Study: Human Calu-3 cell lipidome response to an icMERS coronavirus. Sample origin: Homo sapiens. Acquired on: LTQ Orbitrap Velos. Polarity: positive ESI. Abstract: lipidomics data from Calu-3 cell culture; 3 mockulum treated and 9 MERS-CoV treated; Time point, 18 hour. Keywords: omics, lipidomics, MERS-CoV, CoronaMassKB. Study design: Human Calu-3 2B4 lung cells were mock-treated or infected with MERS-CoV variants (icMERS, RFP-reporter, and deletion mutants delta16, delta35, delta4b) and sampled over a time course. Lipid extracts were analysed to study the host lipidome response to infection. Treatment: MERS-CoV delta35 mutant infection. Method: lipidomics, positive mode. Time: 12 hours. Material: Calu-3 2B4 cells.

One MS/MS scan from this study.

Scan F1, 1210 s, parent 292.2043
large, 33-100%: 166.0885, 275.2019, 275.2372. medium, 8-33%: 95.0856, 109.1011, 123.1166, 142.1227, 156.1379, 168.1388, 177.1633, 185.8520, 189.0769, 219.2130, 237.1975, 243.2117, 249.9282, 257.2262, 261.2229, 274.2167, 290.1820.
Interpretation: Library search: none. No confident formula. Fragments with one fitting formula: 168.1388 C10H18NO+, 142.1227 C8H16NO+, 123.1166 C9H15+, 109.1011 C8H13+, 95.0856 C7H11+.
